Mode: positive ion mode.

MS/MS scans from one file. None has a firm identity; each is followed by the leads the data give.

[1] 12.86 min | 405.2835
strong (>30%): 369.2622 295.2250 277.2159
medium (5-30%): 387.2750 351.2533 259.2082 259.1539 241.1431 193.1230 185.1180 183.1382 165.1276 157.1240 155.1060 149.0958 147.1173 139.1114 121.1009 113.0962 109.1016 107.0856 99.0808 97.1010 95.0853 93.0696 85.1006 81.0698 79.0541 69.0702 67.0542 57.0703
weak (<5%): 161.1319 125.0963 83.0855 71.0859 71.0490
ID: A weak lead: MG 18:1;O3, C21H40O7, [M+H]+. Estimated probability 0.52.
Peak assignments: 57.0703: C4H9+; 67.0542: C5H7+; 69.0702: C5H9+; 71.0490: C4H7O+; 71.0859: C5H11+; 79.0541: C6H7+; 81.0698: C6H9+; 83.0855: C6H11+; 85.1006: C6H13+; 93.0696: C7H9+; 95.0853: C7H11+; 97.1010: C7H13+; 99.0808: C6H11O+; 107.0856: C8H11+; 109.1016: C8H13+; 113.0962: C7H13O+; 121.1009: C9H13+; 125.0963: C8H13O+; 139.1114: C9H15O+; 147.1173: C11H15+; 149.0958: C10H13O+; 155.1060: C9H15O2+; 161.1319: C12H17+; 165.1276: C11H17O+; 183.1382: C11H19O2+; 185.1180: C10H17O3+; 193.1230: C12H17O2+; 259.1539: C13H23O5+; 277.2159: C18H29O2+; 351.2533: C21H35O4+ loss of 3 H2O; 369.2622: C21H37O5+ loss of 2 H2O; 387.2750: C21H39O6+ loss of H2O

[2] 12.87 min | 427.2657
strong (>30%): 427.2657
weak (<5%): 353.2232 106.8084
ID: The ion is C21H40NaO7+. This ion alone may not settle the call.

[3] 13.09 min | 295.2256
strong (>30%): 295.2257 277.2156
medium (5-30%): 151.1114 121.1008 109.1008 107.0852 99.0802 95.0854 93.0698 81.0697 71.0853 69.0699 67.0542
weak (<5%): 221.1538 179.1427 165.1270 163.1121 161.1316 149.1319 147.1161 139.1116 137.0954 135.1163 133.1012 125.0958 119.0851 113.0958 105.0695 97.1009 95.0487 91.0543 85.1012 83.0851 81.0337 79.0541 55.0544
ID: A weak lead: FA 18:3;O, C18H30O3, [M+H]+. Estimated probability 0.54.
Peak assignments: 55.0544: C4H7+; 67.0542: C5H7+; 69.0699: C5H9+; 71.0853: C5H11+; 79.0541: C6H7+; 81.0337: C5H5O+; 81.0697: C6H9+; 83.0851: C6H11+; 85.1012: C6H13+; 91.0543: C7H7+; 93.0698: C7H9+; 95.0487: C6H7O+; 95.0854: C7H11+; 97.1009: C7H13+; 99.0802: C6H11O+; 105.0695: C8H9+; 107.0852: C8H11+; 109.1008: C8H13+; 113.0958: C7H13O+; 119.0851: C9H11+; 121.1008: C9H13+; 125.0958: C8H13O+; 133.1012: C10H13+; 135.1163: C10H15+; 137.0954: C9H13O+; 139.1116: C9H15O+; 147.1161: C11H15+; 149.1319: C11H17+; 151.1114: C10H15O+; 161.1316: C12H17+; 163.1121: C11H15O+; 165.1270: C11H17O+; 179.1427: C12H19O+; 221.1538: C14H21O2+ loss of C4H10O; 277.2156: C18H29O2+ loss of H2O; 295.2257: C18H31O3+ precursor

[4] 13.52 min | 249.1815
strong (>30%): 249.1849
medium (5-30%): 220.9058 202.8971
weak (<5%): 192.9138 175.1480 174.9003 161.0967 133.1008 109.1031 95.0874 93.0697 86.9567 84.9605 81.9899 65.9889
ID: No confident formula. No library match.

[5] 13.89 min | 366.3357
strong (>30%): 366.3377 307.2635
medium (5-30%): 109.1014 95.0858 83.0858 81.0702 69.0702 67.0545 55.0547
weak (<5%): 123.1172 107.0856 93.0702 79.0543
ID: A weak lead: FA 18:2 ester of choline, C23H44NO2, [M]+. Estimated probability 0.65.
Peak assignments: 55.0547: C4H7+; 67.0545: C5H7+; 69.0702: C5H9+; 81.0702: C6H9+; 83.0858: C6H11+; 93.0702: C7H9+; 95.0858: C7H11+; 109.1014: C8H13+; 123.1172: C9H15+; 307.2635: C20H35O2+ loss of C3H9N; 366.3377: C23H44NO2+ precursor

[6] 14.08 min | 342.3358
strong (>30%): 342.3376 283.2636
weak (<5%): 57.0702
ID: Likely hexadecanoylcholine, CCCCCCCCCCCCCCCC(=O)OCC[N+](C)(C)C or a close isomer (C21H44NO2, [M]+). Likely class: Organonitrogen compounds. Estimated probability 0.71.
Candidates for C21H44NO2 [M]+, with the chance of each: hexadecanoylcholine, CCCCCCCCCCCCCCCC(=O)OCC[N+](C)(C)C 0.71; none of these 0.29
Peak assignments: 283.2636: C18H35O2+ loss of C3H9N; 342.3376: C21H44NO2+ precursor

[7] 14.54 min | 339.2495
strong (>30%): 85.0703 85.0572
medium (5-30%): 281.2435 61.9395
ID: Tentative composition C18H36NaO4+. Some main peaks are unassigned, so the spectrum may be mixed.

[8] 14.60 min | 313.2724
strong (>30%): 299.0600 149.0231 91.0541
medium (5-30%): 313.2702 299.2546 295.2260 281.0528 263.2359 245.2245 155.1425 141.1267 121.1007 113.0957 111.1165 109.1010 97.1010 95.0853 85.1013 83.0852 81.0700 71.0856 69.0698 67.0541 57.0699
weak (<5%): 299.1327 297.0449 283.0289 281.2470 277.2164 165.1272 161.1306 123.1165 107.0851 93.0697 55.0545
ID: Fragments with one fitting formula: 111.1165 C8H15+, 109.1010 C8H13+, 97.1010 C7H13+, 95.0853 C7H11+, 91.0541 C7H7+, 85.1013 C6H13+, 83.0852 C6H11+, 81.0700 C6H9+, 71.0856 C5H11+, 69.0698 C5H9+, 67.0541 C5H7+, 57.0699 C4H9+. Often a marker: 91.0541 (benzyl or tropylium); isomers are possible. No confident formula. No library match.

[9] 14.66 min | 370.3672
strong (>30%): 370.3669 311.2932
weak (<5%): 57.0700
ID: Likely Choline stearate, CCCCCCCCCCCCCCCCCC(=O)OCC[N+](C)(C)C or a close isomer (C23H48NO2, [M]+). Likely class: Organonitrogen compounds. Estimated probability 0.79.
Candidates for C23H48NO2 [M]+, with the chance of each: Choline stearate, CCCCCCCCCCCCCCCCCC(=O)OCC[N+](C)(C)C 0.79; none of these 0.21
Peak assignments: 311.2932: C20H39O2+ loss of C3H9N; 370.3669: C23H48NO2+ precursor

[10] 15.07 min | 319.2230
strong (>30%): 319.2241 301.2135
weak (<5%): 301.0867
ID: Tentative composition C18H32NaO3+. Estimated probability 0.55.
Peak assignments: 301.2135: C18H30NaO2+ loss of H2O; 319.2241: C18H32NaO3+ precursor

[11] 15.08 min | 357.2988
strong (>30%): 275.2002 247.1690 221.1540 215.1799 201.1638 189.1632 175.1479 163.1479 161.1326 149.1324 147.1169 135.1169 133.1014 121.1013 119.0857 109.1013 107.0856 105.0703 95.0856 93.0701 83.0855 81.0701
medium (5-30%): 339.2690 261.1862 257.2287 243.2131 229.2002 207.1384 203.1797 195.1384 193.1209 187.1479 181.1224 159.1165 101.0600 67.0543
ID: Ion C21H41O4+, likely [M+H]+ of C21H40O4; structure open. Likely class: Glycerolipids. A better scan would help confirm this. Estimated probability 0.89.
Peak assignments: 67.0543: C5H7+; 81.0701: C6H9+; 83.0855: C6H11+; 93.0701: C7H9+; 95.0856: C7H11+; 101.0600: C5H9O2+; 105.0703: C8H9+; 107.0856: C8H11+; 109.1013: C8H13+; 119.0857: C9H11+; 121.1013: C9H13+; 133.1014: C10H13+; 135.1169: C10H15+; 147.1169: C11H15+; 149.1324: C11H17+; 159.1165: C12H15+; 161.1326: C12H17+; 163.1479: C12H19+; 175.1479: C13H19+; 181.1224: C11H17O2+; 187.1479: C14H19+; 189.1632: C14H21+; 195.1384: C12H19O2+

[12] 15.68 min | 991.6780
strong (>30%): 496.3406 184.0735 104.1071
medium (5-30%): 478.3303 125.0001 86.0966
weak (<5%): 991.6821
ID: The ion at 496.3406 would be the monomer if this is a proton-bound dimer. Fragments with one fitting formula: 104.1071 C5H14NO+, 86.0966 C5H12N+. Often a marker: 104.1071 (choline); isomers are possible. No confident formula. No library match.

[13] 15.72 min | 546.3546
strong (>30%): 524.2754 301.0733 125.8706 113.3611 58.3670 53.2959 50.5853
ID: The ion is C28H53NO7P+. A better scan would help confirm this. Some main peaks are unassigned, so the spectrum may be mixed.

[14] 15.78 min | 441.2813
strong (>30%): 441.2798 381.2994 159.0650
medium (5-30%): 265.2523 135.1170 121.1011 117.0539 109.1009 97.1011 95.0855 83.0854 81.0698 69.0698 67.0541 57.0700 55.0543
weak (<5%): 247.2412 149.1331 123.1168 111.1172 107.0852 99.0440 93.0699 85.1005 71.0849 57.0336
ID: Fragments with one fitting formula: 149.1331 C11H17+, 135.1170 C10H15+, 123.1168 C9H15+, 121.1011 C9H13+, 117.0539 C5H9O3+, 111.1172 C8H15+, 109.1009 C8H13+, 107.0852 C8H11+, 97.1011 C7H13+, 95.0855 C7H11+, 93.0699 C7H9+, 83.0854 C6H11+, 81.0698 C6H9+, 69.0698 C5H9+, 67.0541 C5H7+, 57.0700 C4H9+, 57.0336 C3H5O+, 55.0543 C4H7+. No confident formula. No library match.

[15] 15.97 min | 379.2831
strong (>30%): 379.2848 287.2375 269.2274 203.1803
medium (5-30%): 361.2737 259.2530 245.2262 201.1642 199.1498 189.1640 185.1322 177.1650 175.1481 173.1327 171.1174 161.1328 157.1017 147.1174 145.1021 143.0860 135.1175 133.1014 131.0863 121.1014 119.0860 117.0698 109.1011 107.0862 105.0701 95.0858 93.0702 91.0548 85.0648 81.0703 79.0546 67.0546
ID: Ion C23H39O4+, likely [M+H]+ of C23H38O4; structure open. Likely class: Glycerolipids. Estimated probability 0.99.
Peak assignments: 67.0546: C5H7+; 79.0546: C6H7+; 81.0703: C6H9+; 85.0648: C5H9O+; 91.0548: C7H7+; 93.0702: C7H9+; 95.0858: C7H11+; 105.0701: C8H9+; 107.0862: C8H11+; 109.1011: C8H13+; 117.0698: C9H9+; 119.0860: C9H11+; 121.1014: C9H13+; 131.0863: C10H11+; 133.1014: C10H13+; 135.1175: C10H15+; 143.0860: C11H11+; 145.1021: C11H13+; 147.1174: C11H15+; 157.1017: C12H13+; 161.1328: C12H17+; 171.1174: C13H15+; 173.1327: C13H17+; 175.1481: C13H19+; 185.1322: C14H17+; 189.1640: C14H21+; 201.1642: C15H21+; 203.1803: C15H23+; 245.2262: C18H29+; 269.2274: C20H29+; 287.2375: C20H31O+ loss of C3H8O3; 361.2737: C23H37O3+ loss of H2O; 379.2848: C23H39O4+ precursor
